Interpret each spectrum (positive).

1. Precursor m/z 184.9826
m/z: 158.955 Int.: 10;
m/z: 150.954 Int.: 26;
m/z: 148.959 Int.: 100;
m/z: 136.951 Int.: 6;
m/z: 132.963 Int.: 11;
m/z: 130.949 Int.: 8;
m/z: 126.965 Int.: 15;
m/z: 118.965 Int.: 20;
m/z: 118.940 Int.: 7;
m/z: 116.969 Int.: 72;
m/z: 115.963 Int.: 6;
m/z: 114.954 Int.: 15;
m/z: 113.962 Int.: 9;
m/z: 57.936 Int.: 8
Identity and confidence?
Reads as inorganic or metal-containing ion. Estimated probability 0.80. Observed at 734 s.

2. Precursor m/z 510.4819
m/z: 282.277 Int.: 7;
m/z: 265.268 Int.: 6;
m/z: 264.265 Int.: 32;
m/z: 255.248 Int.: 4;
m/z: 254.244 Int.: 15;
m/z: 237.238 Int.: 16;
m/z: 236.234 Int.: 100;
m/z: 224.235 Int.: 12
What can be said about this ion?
Ion formula probably C32H64NO3+. A better scan would help confirm this. Much of the strong signal is not assigned to this ion. Observed at 550 s.

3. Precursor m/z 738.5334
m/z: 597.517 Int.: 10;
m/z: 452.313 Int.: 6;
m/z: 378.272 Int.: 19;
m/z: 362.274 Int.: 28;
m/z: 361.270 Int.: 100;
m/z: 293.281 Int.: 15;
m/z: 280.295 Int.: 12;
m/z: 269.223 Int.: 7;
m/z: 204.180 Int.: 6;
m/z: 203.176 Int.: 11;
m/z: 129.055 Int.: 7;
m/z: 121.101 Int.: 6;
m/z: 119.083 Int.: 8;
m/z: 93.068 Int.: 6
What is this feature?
C42H77NO7P+; most likely C42H76NO7P as [M+H]+. No structure assigned. Class: Glycerophospholipids. Estimated probability 0.90. Observed at 563 s.
Assigned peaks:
  m/z 452.313 C22H47NO6P+
  m/z 378.272 C19H41NO4P+
  m/z 361.270 C23H37O3+
  m/z 293.281 C20H37O+
  m/z 269.223 C20H29+
  m/z 129.055 C6H9O3+
  m/z 121.101 C9H13+
  m/z 93.068 C7H9+

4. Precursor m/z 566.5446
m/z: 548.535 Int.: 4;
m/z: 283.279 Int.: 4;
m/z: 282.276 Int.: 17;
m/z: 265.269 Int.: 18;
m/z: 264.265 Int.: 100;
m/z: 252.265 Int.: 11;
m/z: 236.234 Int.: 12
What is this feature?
Tentatively the lipid Cer 36:1;O2 (C36H71NO3, [M+H]+). Estimated probability 0.66. Observed at 592 s.
Assigned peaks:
  m/z 282.276 C18H36NO+
  m/z 264.265 C18H34N+
  m/z 252.265 C17H34N+
  m/z 236.234 C16H30N+

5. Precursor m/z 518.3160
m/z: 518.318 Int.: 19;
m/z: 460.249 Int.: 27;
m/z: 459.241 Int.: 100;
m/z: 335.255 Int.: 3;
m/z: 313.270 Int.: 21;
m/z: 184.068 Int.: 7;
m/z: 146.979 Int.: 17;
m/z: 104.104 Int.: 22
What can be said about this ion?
The ion is C24H50NNaO7P+. A better scan would help confirm this. Much of the strong signal is not assigned to this ion. Observed at 371 s.

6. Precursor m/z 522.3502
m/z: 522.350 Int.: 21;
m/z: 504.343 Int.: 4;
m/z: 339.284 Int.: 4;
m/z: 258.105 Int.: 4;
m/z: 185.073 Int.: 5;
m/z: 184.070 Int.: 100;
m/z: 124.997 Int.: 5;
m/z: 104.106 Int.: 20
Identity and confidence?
The ion is C26H53NO7P+. A better scan would help confirm this. Observed at 379 s.

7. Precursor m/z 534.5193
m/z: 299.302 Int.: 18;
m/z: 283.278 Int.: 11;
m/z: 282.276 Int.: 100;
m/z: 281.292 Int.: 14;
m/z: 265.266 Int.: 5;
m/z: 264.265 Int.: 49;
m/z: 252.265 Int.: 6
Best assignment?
C35H68NO2+; most likely C35H69NO3 as [M+H-H2O]+. No structure assigned. Class: Sphingolipids. A better scan would help confirm this. Estimated probability 0.83. Observed at 583 s.
Assigned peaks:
  m/z 282.276 C18H36NO+

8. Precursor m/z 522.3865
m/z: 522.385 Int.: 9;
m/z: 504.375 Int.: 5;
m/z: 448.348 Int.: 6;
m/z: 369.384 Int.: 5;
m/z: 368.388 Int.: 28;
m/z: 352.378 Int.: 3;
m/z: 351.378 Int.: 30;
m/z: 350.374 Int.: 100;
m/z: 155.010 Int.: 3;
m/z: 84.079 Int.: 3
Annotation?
Tentatively the lipid LPE O-22:1 (C27H56NO6P, [M+H]+). Estimated probability 0.88. Observed at 461 s.
Assigned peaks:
  m/z 522.385 C27H57NO6P+ precursor
  m/z 504.375 C27H55NO5P+ (loss of H2O)
  m/z 368.388 C24H50NO+
  m/z 350.374 C24H48N+

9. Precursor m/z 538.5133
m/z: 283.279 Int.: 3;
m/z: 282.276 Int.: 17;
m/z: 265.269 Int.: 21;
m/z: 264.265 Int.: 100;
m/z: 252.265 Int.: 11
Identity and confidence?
Likely the lipid Cer 34:1;O2 (C34H67NO3, [M+H]+). A better scan would help confirm this. Estimated probability 0.73. Observed at 569 s.
Assigned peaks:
  m/z 282.276 C18H36NO+
  m/z 264.265 C18H34N+
  m/z 252.265 C17H34N+

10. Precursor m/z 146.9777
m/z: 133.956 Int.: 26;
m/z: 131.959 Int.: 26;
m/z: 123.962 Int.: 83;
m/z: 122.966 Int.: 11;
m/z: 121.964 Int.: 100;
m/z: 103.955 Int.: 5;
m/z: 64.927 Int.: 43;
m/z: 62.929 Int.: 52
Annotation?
Reads as inorganic or metal-containing ion. Estimated probability 0.80. Observed at 730 s.

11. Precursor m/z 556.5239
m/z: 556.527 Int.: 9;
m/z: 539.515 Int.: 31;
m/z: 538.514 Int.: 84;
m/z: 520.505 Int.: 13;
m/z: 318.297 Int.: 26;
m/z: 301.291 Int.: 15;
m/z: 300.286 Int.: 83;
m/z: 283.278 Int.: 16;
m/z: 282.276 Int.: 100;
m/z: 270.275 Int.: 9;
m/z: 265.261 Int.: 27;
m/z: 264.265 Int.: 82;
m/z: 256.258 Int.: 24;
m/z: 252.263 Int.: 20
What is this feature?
Likely the lipid Cer 34:0;O3 (C34H69NO4, [M+H]+). Estimated probability 0.80. Observed at 553 s.
Assigned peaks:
  m/z 556.527 C34H70NO4+ precursor
  m/z 538.514 C34H68NO3+ (loss of H2O)
  m/z 520.505 C34H66NO2+ (loss of 2 H2O)
  m/z 318.297 C18H40NO3+
  m/z 300.286 C18H38NO2+
  m/z 282.276 C18H36NO+
  m/z 264.265 C18H34N+

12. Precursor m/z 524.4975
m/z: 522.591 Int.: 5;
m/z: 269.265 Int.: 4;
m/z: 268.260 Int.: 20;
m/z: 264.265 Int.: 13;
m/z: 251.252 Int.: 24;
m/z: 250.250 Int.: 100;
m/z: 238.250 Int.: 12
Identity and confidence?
C33H66NO3+; most likely C33H65NO3 as [M+H]+. No structure assigned. A better scan would help confirm this. Estimated probability 0.83. Observed at 561 s.
Assigned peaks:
  m/z 264.265 C18H34N+
  m/z 250.250 C17H32N+
  m/z 238.250 C16H32N+

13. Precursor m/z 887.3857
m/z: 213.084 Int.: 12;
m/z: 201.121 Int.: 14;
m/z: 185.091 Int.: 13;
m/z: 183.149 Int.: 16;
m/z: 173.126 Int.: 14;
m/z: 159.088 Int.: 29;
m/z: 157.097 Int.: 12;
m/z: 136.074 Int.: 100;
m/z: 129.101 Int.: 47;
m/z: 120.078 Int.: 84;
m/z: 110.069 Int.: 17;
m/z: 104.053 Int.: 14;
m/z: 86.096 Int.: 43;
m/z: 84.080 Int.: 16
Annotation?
By mass alone: 86.096 C5H12N+, 84.080 C5H10N+. Possible markers: 86.096 (leucine or isoleucine immonium), 84.080 (lysine or pipecolate immonium). Observed at 316 s.

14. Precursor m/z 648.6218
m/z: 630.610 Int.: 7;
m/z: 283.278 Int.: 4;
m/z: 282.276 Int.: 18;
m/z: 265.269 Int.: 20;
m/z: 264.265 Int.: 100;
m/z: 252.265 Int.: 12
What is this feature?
Tentatively the lipid Cer 42:2;O2 (C42H81NO3, [M+H]+). Estimated probability 0.61. Observed at 638 s.
Assigned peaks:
  m/z 630.610 C42H80NO2+ (loss of H2O)
  m/z 282.276 C18H36NO+
  m/z 264.265 C18H34N+

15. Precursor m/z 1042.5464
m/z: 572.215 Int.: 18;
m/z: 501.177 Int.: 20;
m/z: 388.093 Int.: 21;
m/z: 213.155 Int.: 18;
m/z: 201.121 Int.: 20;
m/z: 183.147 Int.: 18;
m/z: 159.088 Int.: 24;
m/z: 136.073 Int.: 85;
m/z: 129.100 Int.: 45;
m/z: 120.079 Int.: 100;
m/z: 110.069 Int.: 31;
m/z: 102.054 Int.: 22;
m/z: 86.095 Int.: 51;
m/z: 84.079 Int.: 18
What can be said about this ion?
By mass alone: 102.054 C4H8NO2+, 86.095 C5H12N+, 84.079 C5H10N+. Possible markers: 86.095 (leucine or isoleucine immonium), 84.079 (lysine or pipecolate immonium). Observed at 315 s.

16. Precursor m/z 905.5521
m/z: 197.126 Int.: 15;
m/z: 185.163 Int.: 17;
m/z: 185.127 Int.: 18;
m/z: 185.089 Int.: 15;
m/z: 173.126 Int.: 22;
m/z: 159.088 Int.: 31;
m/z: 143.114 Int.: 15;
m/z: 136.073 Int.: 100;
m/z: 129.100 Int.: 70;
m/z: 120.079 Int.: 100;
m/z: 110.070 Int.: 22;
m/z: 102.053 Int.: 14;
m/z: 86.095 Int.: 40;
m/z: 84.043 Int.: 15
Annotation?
By mass alone: 102.053 C4H8NO2+, 86.095 C5H12N+. Possible markers: 86.095 (leucine or isoleucine immonium). Observed at 316 s.

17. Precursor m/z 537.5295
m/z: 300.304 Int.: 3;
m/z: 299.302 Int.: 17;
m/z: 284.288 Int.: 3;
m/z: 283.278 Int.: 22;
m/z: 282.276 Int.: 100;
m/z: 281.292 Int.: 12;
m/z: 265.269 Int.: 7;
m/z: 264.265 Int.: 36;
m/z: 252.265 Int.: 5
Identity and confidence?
Ion formula probably C34H69N2O2+. Estimated probability 0.63. Observed at 584 s.
Chance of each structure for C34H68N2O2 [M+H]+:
  N-[2-(hexadecanoylamino)ethyl]hexadecanamide, CCCCCCCCCCCCCCCC(=O)NCCNC(=O)CCCCCCCCCCCCCCC: 0.33
  N-(2-aminoethyl)-N-hexadecanoylhexadecanamide, CCCCCCCCCCCCCCCC(=O)N(CCN)C(=O)CCCCCCCCCCCCCCC: 0.04
  not listed: 0.63
Assigned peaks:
  m/z 299.302 C18H39N2O+
  m/z 282.276 C18H36NO+
  m/z 281.292 C18H37N2+
  m/z 264.265 C18H34N+

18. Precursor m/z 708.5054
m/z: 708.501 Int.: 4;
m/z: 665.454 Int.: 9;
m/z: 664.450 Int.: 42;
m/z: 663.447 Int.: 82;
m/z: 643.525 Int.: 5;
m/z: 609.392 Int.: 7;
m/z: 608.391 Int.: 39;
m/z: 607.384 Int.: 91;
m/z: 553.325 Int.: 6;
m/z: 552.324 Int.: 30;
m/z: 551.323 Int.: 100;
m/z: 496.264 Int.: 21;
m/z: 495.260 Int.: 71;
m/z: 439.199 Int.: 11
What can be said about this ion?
Mass differences fit C2H7N to 663.447. Formula candidates: C40H70NO9+ (score 0.13, explains 94%). Observed at 626 s.

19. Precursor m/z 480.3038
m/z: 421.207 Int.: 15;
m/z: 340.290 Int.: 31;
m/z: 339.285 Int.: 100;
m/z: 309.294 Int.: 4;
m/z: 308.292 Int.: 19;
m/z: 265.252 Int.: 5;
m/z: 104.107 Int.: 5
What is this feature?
Tentatively the lipid LPE 18:1 (C23H46NO7P, [M+H]+). A better scan would help confirm this. Estimated probability 0.58. Observed at 378 s.
Assigned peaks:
  m/z 339.285 C21H39O3+
  m/z 308.292 C20H38NO+
  m/z 265.252 C18H33O+
  m/z 104.107 C5H14NO+

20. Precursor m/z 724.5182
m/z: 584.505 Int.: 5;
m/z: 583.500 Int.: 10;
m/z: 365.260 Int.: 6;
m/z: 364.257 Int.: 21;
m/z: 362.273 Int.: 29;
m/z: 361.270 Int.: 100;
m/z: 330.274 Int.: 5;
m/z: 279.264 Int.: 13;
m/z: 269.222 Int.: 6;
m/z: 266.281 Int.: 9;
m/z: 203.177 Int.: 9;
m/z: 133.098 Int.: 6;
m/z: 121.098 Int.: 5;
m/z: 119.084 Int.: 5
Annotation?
Tentatively the lipid PE O-36:5 (C41H74NO7P, [M+H]+). Estimated probability 0.55. Observed at 550 s.
Assigned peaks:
  m/z 364.257 C18H39NO4P+
  m/z 361.270 C23H37O3+
  m/z 266.281 C18H36N+
  m/z 203.177 C15H23+
  m/z 119.084 C9H11+

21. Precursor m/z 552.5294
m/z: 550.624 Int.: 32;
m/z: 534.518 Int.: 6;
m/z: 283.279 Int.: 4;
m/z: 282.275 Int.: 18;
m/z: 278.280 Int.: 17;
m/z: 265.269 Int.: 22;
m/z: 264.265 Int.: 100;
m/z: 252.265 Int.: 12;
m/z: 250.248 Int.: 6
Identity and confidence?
Ion formula probably C35H70NO3+. A better scan would help confirm this. Observed at 581 s.

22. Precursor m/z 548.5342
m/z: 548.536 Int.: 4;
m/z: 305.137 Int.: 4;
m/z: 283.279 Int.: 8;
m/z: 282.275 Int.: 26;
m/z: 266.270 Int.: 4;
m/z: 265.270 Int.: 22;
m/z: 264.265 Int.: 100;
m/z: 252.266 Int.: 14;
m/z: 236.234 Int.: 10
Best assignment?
Likely the lipid Cer 36:1;O2 (C36H71NO3, [M+H-H2O]+). Estimated probability 0.74. Observed at 591 s.
Assigned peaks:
  m/z 548.536 C36H70NO2+ precursor
  m/z 282.275 C18H36NO+
  m/z 264.265 C18H34N+
  m/z 252.266 C17H34N+
  m/z 236.234 C16H30N+

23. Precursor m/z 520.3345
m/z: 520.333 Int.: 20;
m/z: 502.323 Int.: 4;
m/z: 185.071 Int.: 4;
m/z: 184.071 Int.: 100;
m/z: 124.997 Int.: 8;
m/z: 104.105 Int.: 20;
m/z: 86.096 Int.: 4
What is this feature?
Tentatively the lipid LPC 18:2 (C26H50NO7P, [M+H]+). Estimated probability 0.67. Observed at 363 s.
Assigned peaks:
  m/z 520.333 C26H51NO7P+ precursor
  m/z 502.323 C26H49NO6P+ (loss of H2O)
  m/z 184.071 C5H15NO4P+
  m/z 86.096 C5H12N+

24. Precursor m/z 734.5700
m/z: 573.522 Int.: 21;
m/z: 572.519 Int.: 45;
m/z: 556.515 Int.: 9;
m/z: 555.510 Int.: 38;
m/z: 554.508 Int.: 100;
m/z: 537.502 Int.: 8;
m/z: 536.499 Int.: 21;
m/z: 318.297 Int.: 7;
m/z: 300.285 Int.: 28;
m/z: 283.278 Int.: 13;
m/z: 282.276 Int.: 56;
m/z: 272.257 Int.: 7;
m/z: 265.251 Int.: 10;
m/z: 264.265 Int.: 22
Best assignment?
Ion formula probably C40H80NO10+. A better scan would help confirm this. Estimated probability 0.60. Observed at 506 s.
Assigned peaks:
  m/z 572.519 C34H70NO5+
  m/z 554.508 C34H68NO4+
  m/z 536.499 C34H66NO3+
  m/z 318.297 C18H40NO3+
  m/z 282.276 C18H36NO+
  m/z 272.257 C16H34NO2+
  m/z 265.251 C18H33O+
  m/z 264.265 C18H34N+

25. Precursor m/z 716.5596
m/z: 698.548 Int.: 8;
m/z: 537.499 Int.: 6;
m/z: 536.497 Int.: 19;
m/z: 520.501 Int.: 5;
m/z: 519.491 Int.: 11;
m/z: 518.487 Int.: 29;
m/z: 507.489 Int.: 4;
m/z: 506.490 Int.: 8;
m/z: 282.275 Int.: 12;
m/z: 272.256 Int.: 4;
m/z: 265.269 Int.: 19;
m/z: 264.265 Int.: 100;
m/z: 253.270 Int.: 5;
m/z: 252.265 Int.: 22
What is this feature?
Likely the lipid HexCer 34:1;O3 (C40H77NO9, [M+H]+). Estimated probability 0.72. Observed at 520 s.
Assigned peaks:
  m/z 698.548 C40H76NO8+ (loss of H2O)
  m/z 536.497 C34H66NO3+
  m/z 518.487 C34H64NO2+
  m/z 506.490 C33H64NO2+
  m/z 264.265 C18H34N+
  m/z 252.265 C17H34N+

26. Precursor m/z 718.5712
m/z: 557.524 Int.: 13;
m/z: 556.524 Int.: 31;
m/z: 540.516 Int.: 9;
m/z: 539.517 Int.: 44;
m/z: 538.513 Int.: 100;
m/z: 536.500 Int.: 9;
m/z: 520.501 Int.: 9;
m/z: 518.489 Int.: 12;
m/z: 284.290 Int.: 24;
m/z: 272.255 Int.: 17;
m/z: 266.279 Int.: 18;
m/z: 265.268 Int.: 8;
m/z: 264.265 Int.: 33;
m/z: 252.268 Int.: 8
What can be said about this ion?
Likely the lipid HexCer 34:0;O3 (C40H79NO9, [M+H]+). Estimated probability 0.76. Observed at 527 s.
Assigned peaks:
  m/z 557.524 C38H69O2+
  m/z 556.524 C34H70NO4+
  m/z 538.513 C34H68NO3+
  m/z 536.500 C34H66NO3+
  m/z 272.255 C16H34NO2+
  m/z 264.265 C18H34N+
  m/z 252.268 C17H34N+

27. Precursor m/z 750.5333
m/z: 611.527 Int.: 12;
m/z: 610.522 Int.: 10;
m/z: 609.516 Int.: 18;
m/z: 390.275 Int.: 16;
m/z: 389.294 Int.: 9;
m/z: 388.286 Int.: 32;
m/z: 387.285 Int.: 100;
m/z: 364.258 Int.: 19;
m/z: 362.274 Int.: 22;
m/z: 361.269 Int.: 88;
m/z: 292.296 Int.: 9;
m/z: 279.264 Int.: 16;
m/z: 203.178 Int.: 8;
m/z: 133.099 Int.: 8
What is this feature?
C43H77NO7P+; most likely C43H76NO7P as [M+H]+. No structure assigned. Class: Glycerophospholipids. A better scan would help confirm this. Estimated probability 0.81. Observed at 554 s.
Assigned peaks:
  m/z 387.285 C25H39O3+
  m/z 364.258 C18H39NO4P+
  m/z 361.269 C23H37O3+
  m/z 292.296 C20H38N+
  m/z 203.178 C15H23+
  m/z 133.099 C10H13+

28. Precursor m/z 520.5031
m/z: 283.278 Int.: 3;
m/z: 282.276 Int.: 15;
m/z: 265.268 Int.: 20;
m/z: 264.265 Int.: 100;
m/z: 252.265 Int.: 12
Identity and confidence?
Likely the lipid Cer 34:1;O2 (C34H67NO3, [M+H-H2O]+). Estimated probability 0.76. Observed at 570 s.
Assigned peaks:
  m/z 282.276 C18H36NO+
  m/z 264.265 C18H34N+
  m/z 252.265 C17H34N+

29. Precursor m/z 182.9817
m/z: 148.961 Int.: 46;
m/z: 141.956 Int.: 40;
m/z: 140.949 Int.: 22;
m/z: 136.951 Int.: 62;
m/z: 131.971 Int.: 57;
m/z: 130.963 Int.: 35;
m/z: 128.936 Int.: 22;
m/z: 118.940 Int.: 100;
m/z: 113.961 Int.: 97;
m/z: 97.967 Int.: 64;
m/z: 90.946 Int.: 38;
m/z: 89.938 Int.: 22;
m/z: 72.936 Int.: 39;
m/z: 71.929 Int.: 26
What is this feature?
Reads as inorganic or metal-containing ion. Estimated probability 0.80. Observed at 751 s.

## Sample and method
Organism: Homo sapiens
Acquired on: impact
Study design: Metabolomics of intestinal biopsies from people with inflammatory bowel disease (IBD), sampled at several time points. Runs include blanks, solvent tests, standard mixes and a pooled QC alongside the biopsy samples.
Material: intestinal biopsy
Clinical group: inflammatory bowel disease
Repository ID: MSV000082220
